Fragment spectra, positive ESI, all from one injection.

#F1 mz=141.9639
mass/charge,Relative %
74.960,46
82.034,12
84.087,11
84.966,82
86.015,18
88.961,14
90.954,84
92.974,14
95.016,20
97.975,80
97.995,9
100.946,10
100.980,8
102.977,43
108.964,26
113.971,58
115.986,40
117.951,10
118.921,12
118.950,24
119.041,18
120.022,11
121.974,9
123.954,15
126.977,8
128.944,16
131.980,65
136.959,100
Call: Likely inorganic or metal-containing ion. Elutes at 10.2 min.

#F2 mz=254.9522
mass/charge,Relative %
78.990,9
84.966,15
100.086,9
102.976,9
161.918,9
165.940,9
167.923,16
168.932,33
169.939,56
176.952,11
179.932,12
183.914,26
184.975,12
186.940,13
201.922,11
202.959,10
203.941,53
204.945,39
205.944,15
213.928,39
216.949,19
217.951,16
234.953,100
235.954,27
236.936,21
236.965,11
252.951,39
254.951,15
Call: Likely inorganic or metal-containing ion. This scan alone may not settle the call. Elutes at 9.9 min.

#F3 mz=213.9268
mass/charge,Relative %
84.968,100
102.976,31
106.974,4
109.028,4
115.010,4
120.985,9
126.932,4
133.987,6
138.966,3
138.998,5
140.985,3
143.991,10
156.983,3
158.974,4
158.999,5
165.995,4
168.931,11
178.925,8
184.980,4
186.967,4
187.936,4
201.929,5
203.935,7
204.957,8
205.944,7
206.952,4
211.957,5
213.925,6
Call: Likely inorganic or metal-containing ion. This scan alone may not settle the call. Elutes at 9.9 min.

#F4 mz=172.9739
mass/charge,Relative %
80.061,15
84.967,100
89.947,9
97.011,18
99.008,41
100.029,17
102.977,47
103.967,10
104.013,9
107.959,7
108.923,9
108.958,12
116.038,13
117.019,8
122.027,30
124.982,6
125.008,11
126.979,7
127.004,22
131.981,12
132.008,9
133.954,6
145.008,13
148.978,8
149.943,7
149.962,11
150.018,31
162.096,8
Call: Mass differences fit CH2O2 + H2O to 108.958. Formula: undetermined. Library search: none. Elutes at 10.0 min.

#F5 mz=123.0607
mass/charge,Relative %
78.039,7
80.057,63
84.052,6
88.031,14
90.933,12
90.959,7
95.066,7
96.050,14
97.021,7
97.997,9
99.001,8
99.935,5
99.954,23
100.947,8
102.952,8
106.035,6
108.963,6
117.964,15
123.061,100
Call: Mass differences fit HCN to 96.050, CO to 95.066, CH3NO to 78.039. Formula: undetermined. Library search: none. Elutes at 9.9 min.

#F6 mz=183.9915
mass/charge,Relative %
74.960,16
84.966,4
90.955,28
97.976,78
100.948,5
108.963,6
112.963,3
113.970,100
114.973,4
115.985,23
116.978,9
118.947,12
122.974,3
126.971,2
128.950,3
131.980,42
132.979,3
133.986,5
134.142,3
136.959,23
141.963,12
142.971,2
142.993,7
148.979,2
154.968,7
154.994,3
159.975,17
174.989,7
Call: Likely inorganic or metal-containing ion. Elutes at 10.0 min.

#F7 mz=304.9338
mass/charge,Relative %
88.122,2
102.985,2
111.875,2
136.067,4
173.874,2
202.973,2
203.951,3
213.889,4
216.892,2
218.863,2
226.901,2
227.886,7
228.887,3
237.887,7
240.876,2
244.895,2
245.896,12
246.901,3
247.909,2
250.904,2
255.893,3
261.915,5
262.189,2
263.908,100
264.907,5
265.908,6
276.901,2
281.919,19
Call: Likely inorganic or metal-containing ion. Elutes at 9.9 min.

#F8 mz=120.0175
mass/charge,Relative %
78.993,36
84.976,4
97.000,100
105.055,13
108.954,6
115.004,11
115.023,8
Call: Formula: undetermined. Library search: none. Elutes at 10.0 min.

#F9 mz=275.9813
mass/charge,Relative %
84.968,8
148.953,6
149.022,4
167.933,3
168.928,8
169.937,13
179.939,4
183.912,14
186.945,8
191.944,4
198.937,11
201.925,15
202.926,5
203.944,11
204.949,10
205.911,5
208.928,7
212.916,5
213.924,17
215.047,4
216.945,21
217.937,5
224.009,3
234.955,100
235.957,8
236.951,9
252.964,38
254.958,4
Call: Likely inorganic or metal-containing ion. This scan alone may not settle the call. Elutes at 10.1 min.

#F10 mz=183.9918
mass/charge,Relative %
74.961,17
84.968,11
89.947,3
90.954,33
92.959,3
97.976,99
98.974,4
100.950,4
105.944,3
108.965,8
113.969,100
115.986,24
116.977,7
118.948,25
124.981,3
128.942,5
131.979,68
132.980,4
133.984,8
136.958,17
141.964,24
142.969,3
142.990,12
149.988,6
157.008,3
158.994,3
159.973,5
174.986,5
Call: Likely inorganic or metal-containing ion. Elutes at 10.1 min.

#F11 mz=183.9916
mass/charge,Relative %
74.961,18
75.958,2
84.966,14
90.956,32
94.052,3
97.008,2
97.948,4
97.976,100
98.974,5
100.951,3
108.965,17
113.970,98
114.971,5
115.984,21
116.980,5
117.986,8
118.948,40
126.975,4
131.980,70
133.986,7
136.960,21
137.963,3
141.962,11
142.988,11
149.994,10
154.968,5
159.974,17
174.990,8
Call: Likely inorganic or metal-containing ion. Elutes at 10.2 min.

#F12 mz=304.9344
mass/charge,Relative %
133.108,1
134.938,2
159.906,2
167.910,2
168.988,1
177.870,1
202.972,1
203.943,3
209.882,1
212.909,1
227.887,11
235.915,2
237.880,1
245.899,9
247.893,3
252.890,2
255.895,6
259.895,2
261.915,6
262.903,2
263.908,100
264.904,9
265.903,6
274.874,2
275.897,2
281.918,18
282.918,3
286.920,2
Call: Likely inorganic or metal-containing ion. Elutes at 9.9 min.

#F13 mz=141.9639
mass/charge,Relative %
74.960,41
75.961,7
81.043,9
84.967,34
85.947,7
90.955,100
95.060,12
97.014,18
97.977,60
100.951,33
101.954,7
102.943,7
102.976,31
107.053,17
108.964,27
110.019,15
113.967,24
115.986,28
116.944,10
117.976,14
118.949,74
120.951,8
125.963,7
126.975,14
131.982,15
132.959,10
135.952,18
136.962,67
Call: Likely inorganic or metal-containing ion. Elutes at 10.1 min.

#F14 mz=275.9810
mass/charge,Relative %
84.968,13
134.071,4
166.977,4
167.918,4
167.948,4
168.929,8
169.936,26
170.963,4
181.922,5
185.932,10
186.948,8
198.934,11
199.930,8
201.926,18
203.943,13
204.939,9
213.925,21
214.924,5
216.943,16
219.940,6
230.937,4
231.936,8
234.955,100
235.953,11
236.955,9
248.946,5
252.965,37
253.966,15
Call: Likely inorganic or metal-containing ion. This scan alone may not settle the call. Elutes at 10.0 min.

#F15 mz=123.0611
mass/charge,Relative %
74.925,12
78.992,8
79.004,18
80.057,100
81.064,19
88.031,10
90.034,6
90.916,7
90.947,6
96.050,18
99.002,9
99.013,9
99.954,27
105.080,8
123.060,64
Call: Mass differences fit HCN to 96.050. Formula: undetermined. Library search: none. Elutes at 10.0 min.

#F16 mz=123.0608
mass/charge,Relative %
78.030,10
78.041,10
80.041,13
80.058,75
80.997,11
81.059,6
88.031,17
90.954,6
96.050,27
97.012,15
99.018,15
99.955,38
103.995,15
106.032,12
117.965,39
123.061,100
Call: Mass differences fit HCN to 96.050, CH3NO to 78.041. Formula: undetermined. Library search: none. Elutes at 9.9 min.

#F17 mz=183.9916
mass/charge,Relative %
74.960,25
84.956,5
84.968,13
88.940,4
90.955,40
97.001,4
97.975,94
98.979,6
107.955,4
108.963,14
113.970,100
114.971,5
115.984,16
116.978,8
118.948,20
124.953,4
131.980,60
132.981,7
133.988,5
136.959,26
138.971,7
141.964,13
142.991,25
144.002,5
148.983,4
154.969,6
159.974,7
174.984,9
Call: Likely inorganic or metal-containing ion. Elutes at 10.1 min.

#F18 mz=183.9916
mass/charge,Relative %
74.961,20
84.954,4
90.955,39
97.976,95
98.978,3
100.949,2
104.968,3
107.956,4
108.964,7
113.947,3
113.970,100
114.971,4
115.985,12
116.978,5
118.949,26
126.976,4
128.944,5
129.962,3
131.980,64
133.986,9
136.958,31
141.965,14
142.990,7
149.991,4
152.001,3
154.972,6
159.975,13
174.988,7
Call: Likely inorganic or metal-containing ion. Elutes at 9.9 min.

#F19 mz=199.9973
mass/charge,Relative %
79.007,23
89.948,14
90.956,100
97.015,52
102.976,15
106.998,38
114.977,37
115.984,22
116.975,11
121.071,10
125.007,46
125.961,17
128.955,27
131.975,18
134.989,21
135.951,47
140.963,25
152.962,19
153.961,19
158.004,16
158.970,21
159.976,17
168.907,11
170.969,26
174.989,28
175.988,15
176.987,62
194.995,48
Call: Likely inorganic or metal-containing ion. Elutes at 10.2 min.

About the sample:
Source: Mus musculus
Acquired on: impact
Treatment: uninfected control
Extract: organic (dichloromethane:methanol 3:1)
Material: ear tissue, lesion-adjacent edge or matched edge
Time: 8 weeks post-infection
Study: Leishmania major ear infection Apr 2017
